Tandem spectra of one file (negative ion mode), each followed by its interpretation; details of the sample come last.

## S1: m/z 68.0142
**intense** 68.0142 [C3H2NO- (precursor)] 50.0037 [C3N- loss of H2O]
**faint** 44.0223 46.4849
Likely formula C3H3NO ([M-H]-, ion C3H2NO-). This scan alone may not settle the call. Confidence 0.84. RT 2.4 min. CE 77.

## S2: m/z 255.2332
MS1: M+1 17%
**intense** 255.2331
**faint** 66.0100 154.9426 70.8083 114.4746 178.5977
Ion formula probably C16H31O2-. This scan alone may not settle the call. RT 2.5 min. CE 77.

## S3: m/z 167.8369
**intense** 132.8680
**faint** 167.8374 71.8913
Likely inorganic or metal-containing ion. Confidence 0.65. RT 2.5 min. CE 77.

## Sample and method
MS platform: Thermo Orbitrap Exploris 240
Run type: blank
Run details: material: Bacterial cells
Project: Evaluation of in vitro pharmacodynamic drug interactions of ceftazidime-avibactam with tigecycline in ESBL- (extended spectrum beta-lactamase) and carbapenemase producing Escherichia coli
